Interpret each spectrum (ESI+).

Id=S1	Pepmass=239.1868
[110.0965 74] C7H12N+,
[125.0598 52],
[139.0753 54],
[175.1119 69],
[179.1068 59],
[181.0859 84],
[193.1224 133],
[195.1493 1000] C11H19N2O+ (loss of CH4N2),
[221.1173 134],
[222.1604 264] C12H20N3O+ (loss of NH3)
$$$$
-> Tentative composition C12H23N4O+. Observed at 336 s.

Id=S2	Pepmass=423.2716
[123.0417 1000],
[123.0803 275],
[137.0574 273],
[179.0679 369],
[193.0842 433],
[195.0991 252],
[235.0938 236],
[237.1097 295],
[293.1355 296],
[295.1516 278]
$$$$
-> Formula: undetermined. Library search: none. Observed at 622 s.

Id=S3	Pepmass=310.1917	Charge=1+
[111.0442 74],
[181.0648 1000] C13H9O+,
[238.1229 316] C16H16NO+ (loss of C3H8N2),
[247.1696 159],
[257.1533 76],
[265.1334 363] C17H17N2O+ (loss of C2H7N),
[275.1280 71],
[275.1639 237],
[293.1382 128],
[293.1747 282]
$$$$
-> Tentative composition C19H24N3O+. Another ion of the same compound would help confirm this. Observed at 501 s.

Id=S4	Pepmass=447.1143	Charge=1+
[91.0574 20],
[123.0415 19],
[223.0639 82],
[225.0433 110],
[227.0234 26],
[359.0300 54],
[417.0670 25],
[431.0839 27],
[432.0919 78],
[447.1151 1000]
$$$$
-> Reads as siloxane background ion. Observed at 614 s.

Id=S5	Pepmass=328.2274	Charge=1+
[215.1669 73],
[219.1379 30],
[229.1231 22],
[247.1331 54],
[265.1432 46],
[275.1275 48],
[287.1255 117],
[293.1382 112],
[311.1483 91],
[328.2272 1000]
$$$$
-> Formula: undetermined. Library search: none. Observed at 346 s.

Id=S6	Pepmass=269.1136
[97.0286 145] C5H5O2+,
[110.0710 31],
[111.0441 44] C6H7O2+,
[223.0733 35],
[223.1078 53] C11H15N2O3+ (loss of CH2O2),
[225.0874 37] C10H13N2O4+ (loss of C2H4O),
[233.0914 30] C12H13N2O3+ (loss of 2 H2O),
[251.0666 123],
[251.1032 110] C12H15N2O4+ (loss of H2O),
[269.1141 1000] C12H17N2O5+ (precursor)
$$$$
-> Tentative composition C12H17N2O5+. Observed at 54 s.

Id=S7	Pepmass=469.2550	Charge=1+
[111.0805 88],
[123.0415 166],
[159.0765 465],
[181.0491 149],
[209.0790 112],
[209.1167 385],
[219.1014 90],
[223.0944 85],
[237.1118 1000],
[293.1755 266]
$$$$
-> Small ions: 159.0765 C6H11N2O3+, 111.0805 C7H11O+. Formula: undetermined. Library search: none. Observed at 527 s.

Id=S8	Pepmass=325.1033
[261.0885 143],
[263.1027 109] C13H15N2O4+ (loss of CH2O3),
[279.0979 218] C13H15N2O5+ (loss of CH2O2),
[279.1345 100],
[289.0855 143],
[289.1180 128],
[307.0925 539] C14H15N2O6+ (loss of H2O),
[307.1296 432],
[308.1181 98],
[325.1035 1000] C14H17N2O7+ (precursor)
$$$$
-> Ion C14H17N2O7+, likely [M+H]+ of C14H16N2O7; structure open. Observed at 61 s.

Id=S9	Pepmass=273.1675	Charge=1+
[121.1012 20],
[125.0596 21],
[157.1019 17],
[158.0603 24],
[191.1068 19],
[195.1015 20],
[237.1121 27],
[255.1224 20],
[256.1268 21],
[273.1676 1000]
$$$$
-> Composition C12H26NaO5+; not identified further. Another ion of the same compound would help confirm this. Observed at 283 s.

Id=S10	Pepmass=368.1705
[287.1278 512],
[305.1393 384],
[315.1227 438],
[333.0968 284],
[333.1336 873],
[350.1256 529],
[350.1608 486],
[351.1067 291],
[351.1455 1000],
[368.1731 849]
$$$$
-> Precursor loses H2O to 350.1608, H2O + NH3 to 333.1336. Formula: undetermined. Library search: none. Observed at 254 s.

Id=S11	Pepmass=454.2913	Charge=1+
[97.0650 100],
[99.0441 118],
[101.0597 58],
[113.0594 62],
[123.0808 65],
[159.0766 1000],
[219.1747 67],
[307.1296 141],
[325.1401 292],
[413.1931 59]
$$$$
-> Formula candidates: C23H40N3O6+ (89% of fragment height). If right, neutral C23H39N3O6, [M+H]+. Assuming C23H40N3O6+: peaks explained: 325.1401 C15H21N2O6+, 219.1747 C15H23O+, 159.0766 C6H11N2O3+, 113.0594 C6H9O2+, 101.0597 C5H9O2+, 99.0441 C5H7O2+, 97.0650 C6H9O+. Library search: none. Observed at 582 s.

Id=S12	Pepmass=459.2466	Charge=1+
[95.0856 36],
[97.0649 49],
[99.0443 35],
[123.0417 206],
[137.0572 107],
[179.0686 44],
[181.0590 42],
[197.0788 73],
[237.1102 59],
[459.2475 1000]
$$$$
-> Small ions: 99.0443 C5H7O2+, 97.0649 C6H9O+, 95.0856 C7H11+. Formula: undetermined. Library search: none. Observed at 582 s.

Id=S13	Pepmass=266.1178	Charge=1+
[181.0648 1000] C13H9O+ (loss of C4H7NO),
[188.1057 58],
[203.1066 56],
[220.1354 55],
[231.1383 66],
[234.1130 69],
[248.1306 66],
[248.1626 62],
[249.1123 57],
[249.1486 188]
$$$$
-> Tentative composition C17H16NO2+. Observed at 387 s.

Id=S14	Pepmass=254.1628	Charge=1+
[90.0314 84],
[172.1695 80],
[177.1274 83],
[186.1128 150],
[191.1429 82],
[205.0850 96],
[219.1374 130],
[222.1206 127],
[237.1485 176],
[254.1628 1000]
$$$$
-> Small ions: 172.1695 C10H22NO+. Formula: undetermined. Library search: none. Observed at 504 s.

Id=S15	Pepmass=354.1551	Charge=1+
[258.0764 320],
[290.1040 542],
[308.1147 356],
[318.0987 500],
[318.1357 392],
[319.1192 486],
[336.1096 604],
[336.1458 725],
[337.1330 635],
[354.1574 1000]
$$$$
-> Tentative composition C17H24NO7+. Observed at 215 s.

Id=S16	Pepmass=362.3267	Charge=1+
[95.0855 162] C7H11+,
[97.0649 181] C6H9O+,
[99.0440 141] C5H7O2+,
[109.1012 147] C8H13+,
[113.0598 148] C6H9O2+,
[123.0806 116],
[280.2637 121] C18H34NO+ (loss of C2H10O3),
[300.2898 469] C18H38NO2+ (loss of C2H6O2),
[345.1695 168],
[362.3266 1000] C20H44NO4+ (precursor)
$$$$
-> Tentative composition C20H44NO4+. This spectrum alone may not be enough to confirm it. Observed at 537 s.

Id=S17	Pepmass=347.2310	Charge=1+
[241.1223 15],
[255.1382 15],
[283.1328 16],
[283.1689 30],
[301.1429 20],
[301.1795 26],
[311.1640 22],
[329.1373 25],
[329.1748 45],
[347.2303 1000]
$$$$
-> Formula: undetermined. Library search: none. Observed at 417 s.

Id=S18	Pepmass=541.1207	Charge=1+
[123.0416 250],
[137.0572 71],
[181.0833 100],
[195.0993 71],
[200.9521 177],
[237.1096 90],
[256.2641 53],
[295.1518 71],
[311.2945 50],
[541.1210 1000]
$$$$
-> Formula: undetermined. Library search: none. Observed at 723 s.

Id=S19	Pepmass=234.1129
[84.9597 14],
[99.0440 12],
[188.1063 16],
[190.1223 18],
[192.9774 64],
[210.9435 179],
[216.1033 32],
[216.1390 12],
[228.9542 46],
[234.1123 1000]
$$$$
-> Tentative composition C13H16NO3+. Possibly formed in the source. Observed at 46 s.

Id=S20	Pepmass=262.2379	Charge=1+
[88.0758 77] C4H10NO+,
[99.0806 40] C6H11O+,
[102.0914 54] C5H12NO+,
[169.0865 41],
[200.2009 492] C12H26NO+ (loss of C2H6O2),
[216.1017 119],
[234.1317 38],
[244.0968 267],
[244.2266 35] C14H30NO2+ (loss of H2O),
[262.2382 1000] C14H32NO3+ (precursor)
$$$$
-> [M+H]+ of C14H31NO3; a weak lead is 2-[2-(2-hydroxyethoxy)ethyl-octylamino]ethanol, CCCCCCCCN(CCO)CCOCCO or something close to it. Observed at 346 s.
Candidates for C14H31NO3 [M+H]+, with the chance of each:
2-[2-(2-hydroxyethoxy)ethyl-octylamino]ethanol, CCCCCCCCN(CCO)CCOCCO: 0.37
other: 0.63

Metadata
Source given for the study: environmental samples
MS platform: Q Exactive
Sample: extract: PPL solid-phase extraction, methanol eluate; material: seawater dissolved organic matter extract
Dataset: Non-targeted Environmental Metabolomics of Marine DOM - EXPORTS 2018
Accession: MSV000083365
